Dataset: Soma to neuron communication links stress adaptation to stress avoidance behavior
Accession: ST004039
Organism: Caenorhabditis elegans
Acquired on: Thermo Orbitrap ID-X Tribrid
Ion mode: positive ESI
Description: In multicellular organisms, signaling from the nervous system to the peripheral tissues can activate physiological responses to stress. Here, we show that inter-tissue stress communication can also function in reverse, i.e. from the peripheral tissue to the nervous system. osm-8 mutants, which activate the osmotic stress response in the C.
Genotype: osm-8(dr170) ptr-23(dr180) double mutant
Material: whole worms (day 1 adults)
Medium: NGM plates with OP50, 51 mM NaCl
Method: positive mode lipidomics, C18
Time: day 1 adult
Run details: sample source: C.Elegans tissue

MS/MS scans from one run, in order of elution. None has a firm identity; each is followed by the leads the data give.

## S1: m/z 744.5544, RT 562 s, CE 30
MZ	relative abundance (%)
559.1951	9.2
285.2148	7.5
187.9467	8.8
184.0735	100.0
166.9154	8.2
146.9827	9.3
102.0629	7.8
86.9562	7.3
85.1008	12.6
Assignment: Likely formula C41H78NO8P ([M+H]+, ion C41H79NO8P+). Estimated probability 0.75.

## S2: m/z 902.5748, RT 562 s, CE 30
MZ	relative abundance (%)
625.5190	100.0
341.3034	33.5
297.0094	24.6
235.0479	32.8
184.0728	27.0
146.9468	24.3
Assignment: Tentative composition C47H85NO13P+. Estimated probability 0.53.

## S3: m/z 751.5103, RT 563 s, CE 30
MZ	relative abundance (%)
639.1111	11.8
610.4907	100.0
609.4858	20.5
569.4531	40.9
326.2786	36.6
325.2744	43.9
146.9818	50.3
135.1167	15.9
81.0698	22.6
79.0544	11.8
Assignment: Ion formula C42H73NO8P+; adduct and structure open. What was isolated is the M+1 isotope of that ion.

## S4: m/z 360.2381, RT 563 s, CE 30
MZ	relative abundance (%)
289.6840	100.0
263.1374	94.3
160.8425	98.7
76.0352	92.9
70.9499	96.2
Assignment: Tentative composition C18H34NO6+. Another ion of the same compound would help confirm this. Much of the strong signal is not assigned to this ion.

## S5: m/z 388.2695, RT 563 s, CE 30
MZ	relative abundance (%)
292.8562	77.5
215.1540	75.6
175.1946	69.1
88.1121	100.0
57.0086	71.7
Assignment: Tentative composition C20H38NO6+. Another ion of the same compound would help confirm this. Much of the strong signal is not assigned to this ion. The spectrum may be mixed.

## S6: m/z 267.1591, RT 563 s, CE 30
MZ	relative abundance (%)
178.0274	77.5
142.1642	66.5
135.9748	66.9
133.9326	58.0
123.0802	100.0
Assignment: Tentative composition C15H23O4+. Much of the strong signal is not assigned to this ion.

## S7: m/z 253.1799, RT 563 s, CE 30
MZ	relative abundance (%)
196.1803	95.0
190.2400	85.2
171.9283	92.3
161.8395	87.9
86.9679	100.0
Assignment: Tentative composition C15H25O3+. This scan alone may not settle the call. Much of the strong signal is not assigned to this ion.

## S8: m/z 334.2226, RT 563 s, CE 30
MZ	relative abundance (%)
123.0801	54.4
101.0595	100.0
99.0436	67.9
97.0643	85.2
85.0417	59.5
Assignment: Tentative composition C16H32NO6+. This scan alone may not settle the call. Estimated probability 0.88. The spectrum may be mixed.

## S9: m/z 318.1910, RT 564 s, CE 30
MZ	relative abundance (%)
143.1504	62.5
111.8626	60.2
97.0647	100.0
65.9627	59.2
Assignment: Ion formula C15H28NO6+; adduct and structure open. This scan alone may not settle the call. Much of the strong signal is not assigned to this ion.

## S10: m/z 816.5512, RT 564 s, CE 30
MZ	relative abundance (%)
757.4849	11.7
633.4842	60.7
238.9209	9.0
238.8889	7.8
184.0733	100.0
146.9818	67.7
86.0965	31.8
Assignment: Tentative composition C45H80NNaO8P+. This scan alone may not settle the call. Estimated probability 0.82.

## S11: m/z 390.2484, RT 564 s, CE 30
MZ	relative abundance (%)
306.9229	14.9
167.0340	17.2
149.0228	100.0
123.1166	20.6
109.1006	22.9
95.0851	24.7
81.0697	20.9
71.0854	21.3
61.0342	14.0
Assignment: Tentative composition C19H36NO7+. This spectrum alone may not be enough to confirm it. Estimated probability 0.68. The spectrum may be mixed.

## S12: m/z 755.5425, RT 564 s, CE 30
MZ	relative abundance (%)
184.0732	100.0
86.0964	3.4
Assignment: Tentatively CCCCCC=CCC=CCC=CCC=CCCCC(=O)OCC(COP(=O)(O)OCCN(C)C)OC(=O)CCCCCCCCCCCCCC or a related isomer (C42H76NO8P, [M+H]+). What was isolated is the M+1 isotope of that ion. Estimated probability 0.50.

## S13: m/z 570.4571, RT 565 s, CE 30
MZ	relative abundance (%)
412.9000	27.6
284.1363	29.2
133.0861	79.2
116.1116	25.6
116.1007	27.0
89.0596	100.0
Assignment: Likely formula C29H60O9 ([M+NH4]+, ion C29H64NO9+). This scan alone may not settle the call. Estimated probability 0.86.
Structure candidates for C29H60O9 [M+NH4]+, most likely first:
0.29 CCCCCCCCCCCCCOCCOCCOCCOCCOCCOCCOCCOCCO
0.04 CC(C)CCCCCCCCCCOCCOCCOCCOCCOCCOCCOCCOCCO
0.03 CCCCCCCCCCCCOCC(C)OCCOCCOCCOCCOCCOCCOCCO
0.64 not listed

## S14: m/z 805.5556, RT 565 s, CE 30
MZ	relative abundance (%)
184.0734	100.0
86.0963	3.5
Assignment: Probably PC 38:7, C46H78NO8P, as [M+H]+. What was isolated is the M+1 isotope of that ion. Estimated probability 0.88. The spectrum may be mixed.

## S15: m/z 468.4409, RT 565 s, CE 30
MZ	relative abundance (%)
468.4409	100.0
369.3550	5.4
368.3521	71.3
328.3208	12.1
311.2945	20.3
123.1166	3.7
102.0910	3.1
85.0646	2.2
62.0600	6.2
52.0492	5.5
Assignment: [M+H]+ of C29H57NO3; probably CCCCCCCCCCCCCCCCCC(=O)OCCN1C(C)(C)CC(O)CC1(C)C or a near isomer. Estimated probability 0.70.
Structure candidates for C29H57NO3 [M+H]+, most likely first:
0.70 CCCCCCCCCCCCCCCCCC(=O)OCCN1C(C)(C)CC(O)CC1(C)C
0.30 not listed

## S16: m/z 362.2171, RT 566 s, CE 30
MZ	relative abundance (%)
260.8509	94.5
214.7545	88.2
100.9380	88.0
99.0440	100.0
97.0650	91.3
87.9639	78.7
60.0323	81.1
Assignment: Tentative composition C17H32NO7+. This scan alone may not settle the call. Much of the strong signal is not assigned to this ion.

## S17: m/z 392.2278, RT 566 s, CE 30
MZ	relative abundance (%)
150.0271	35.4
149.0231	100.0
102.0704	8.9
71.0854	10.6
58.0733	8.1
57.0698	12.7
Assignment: Likely formula C18H30O8 ([M+NH4]+, ion C18H34NO8+). This spectrum alone may not be enough to confirm it. Estimated probability 0.70. The spectrum may be mixed.
Structure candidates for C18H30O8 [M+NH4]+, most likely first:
0.12 CC(C)(COC(=O)CCCCCCCC(=O)O)COC(=O)CCC(=O)O (in silico)
0.88 not listed

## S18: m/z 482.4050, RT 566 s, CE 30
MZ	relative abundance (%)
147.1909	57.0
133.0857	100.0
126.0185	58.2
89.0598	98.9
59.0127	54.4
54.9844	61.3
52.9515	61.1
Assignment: Likely formula C25H52O7 ([M+NH4]+, ion C25H56NO7+). This scan alone may not settle the call. Estimated probability 0.92.
Structure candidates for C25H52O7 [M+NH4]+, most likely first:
0.30 CCCCCCCCCCCCCOCCOCCOCCOCCOCCOCCO
0.04 CCCCCCCCCCCC(C)OCCOCCOCCOCCOCCOCCO (in silico)
0.03 CC(C)CCCCCCCCCCOCCOCCOCCOCCOCCOCCO
0.63 not listed

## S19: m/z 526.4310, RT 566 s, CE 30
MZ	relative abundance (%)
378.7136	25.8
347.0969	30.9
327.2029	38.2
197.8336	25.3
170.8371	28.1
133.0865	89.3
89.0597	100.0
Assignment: Likely formula C27H56O8 ([M+NH4]+, ion C27H60NO8+). This scan alone may not settle the call. Estimated probability 0.83.
Structure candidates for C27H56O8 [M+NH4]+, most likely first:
0.21 CCCCCCCCCCCCCOCCOCCOCCOCCOCCOCCOCCO
0.05 CCCCCCCCCCCC(C)OCCOCCOCCOCCOCCOCCOCCO (in silico)
0.74 not listed

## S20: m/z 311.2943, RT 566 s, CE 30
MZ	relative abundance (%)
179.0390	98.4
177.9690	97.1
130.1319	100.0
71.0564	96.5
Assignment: Tentative composition C20H39O2+. This scan alone may not settle the call. Much of the strong signal is not assigned to this ion.

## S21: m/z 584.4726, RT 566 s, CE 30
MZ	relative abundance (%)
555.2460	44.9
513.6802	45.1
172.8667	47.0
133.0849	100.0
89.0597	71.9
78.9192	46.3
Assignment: Tentative composition C30H66NO9+. Much of the strong signal is not assigned to this ion.

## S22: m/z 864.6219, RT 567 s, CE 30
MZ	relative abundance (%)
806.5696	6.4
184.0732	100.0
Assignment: Tentative composition C48H87N3O8P+. Another ion of the same compound would help confirm this. Estimated probability 0.59.

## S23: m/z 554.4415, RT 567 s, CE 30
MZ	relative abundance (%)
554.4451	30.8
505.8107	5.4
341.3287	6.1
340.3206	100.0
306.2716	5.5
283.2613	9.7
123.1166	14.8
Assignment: Ion formula C32H60NO6+; adduct and structure open. This scan alone may not settle the call. Estimated probability 0.94.

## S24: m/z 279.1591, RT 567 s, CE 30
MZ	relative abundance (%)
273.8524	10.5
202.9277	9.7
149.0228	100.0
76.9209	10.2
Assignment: Likely formula C16H22O4 ([M+H]+, ion C16H23O4+). Estimated probability 0.73.
Structure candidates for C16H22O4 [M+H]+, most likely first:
0.26 Dibutyl phthalate, CCCCOC(=O)c1ccccc1C(=O)OCCCC
0.05 Diisobutyl phthalate, CC(C)COC(=O)c1ccccc1C(=O)OCC(C)C
0.05 Octyl hydrogen phthalate, CCCCCCCCOC(=O)c1ccccc1C(=O)O
0.64 not listed

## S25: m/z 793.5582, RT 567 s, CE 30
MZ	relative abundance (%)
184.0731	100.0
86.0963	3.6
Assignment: Likely formula C45H78NO8P ([M+H]+, ion C45H79NO8P+). Class: Glycerophospholipids. What was isolated is the M+1 isotope of that ion. Estimated probability 0.75.

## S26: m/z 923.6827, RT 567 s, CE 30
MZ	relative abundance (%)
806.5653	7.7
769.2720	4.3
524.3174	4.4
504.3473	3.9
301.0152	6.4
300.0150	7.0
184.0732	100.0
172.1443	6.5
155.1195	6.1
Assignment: Tentatively the lipid PC 44:6;O (C52H92NO9P, [M+NH4]+). Estimated probability 0.63.

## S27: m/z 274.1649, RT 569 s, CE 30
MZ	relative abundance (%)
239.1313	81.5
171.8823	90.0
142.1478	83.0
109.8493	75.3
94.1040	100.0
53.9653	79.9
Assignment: Tentative composition C13H24NO5+. This scan alone may not settle the call. Much of the strong signal is not assigned to this ion.

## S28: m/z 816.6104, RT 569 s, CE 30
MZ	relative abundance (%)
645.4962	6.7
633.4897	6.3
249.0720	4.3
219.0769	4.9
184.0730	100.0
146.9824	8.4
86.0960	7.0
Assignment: Tentative composition C45H87NO9P+. This scan alone may not settle the call. Estimated probability 0.79.

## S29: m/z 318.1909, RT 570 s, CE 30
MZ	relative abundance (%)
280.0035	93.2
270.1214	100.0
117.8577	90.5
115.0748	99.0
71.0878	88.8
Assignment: Ion formula C15H28NO6+; adduct and structure open. This scan alone may not settle the call. Much of the strong signal is not assigned to this ion.

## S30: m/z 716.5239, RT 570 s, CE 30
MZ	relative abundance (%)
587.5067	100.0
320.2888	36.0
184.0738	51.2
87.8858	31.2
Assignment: Tentative composition C39H75NO8P+. This scan alone may not settle the call.

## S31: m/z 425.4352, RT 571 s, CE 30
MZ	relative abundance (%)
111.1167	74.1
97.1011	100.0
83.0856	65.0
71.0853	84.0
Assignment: Likely formula C28H56O2 ([M+H]+, ion C28H57O2+). Estimated probability 0.73.
Structure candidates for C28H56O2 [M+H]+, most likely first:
0.25 octacosanoate, CCCCCCCCCCCCCCCCCCCCCCCCCCCC(=O)O
0.05 octacos-10-ene-1,12-diol, CCCCCCCCCCCCCCCCC(O)C=CCCCCCCCCCO
0.05 16-hydroxy-26-methylheptacosan-2-one, CC(=O)CCCCCCCCCCCCCC(O)CCCCCCCCCC(C)C
0.04 methyl heptacosanoate, CCCCCCCCCCCCCCCCCCCCCCCCCCC(=O)OC
0.03 24-hydroxyoctacosan-4-one, CCCCC(O)CCCCCCCCCCCCCCCCCCCC(=O)CCC
0.58 not listed

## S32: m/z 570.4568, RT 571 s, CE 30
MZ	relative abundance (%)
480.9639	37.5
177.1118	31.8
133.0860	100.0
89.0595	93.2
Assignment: Ion formula C29H64NO9+; adduct and structure open. This scan alone may not settle the call. Estimated probability 0.92.
Structure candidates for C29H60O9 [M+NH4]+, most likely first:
0.21 CCCCCCCCCCCCCOCCOCCOCCOCCOCCOCCOCCOCCO
0.09 CCCCCCCCOCCOCCOCCOCCOCCOCCOCCOCCOCCCCC
0.70 not listed

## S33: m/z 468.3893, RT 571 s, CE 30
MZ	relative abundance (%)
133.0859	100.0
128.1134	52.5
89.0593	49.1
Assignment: Likely formula C24H50O7 ([M+NH4]+, ion C24H54NO7+). This scan alone may not settle the call. Estimated probability 0.72. The spectrum may be mixed.
Structure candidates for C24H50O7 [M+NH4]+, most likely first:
0.10 Hexaethylene glycol monododecyl ether, CCCCCCCCCCCCOCCOCCOCCOCCOCCOCCO
0.07 CCCCCCCCCCC(C)OCCOCCOCCOCCOCCOCCO (in silico)
0.03 CC(C)CC(C)CC(CC(C)C)OCCOCCOCCOCCOCCOCCO
0.80 not listed

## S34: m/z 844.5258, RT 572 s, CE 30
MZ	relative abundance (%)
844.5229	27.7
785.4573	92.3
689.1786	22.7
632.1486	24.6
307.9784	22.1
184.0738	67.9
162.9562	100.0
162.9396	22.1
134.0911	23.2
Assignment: Tentatively the lipid PC 38:6 (C46H80NO8P, [M+K]+). Another ion of the same compound would help confirm this. Estimated probability 0.65.
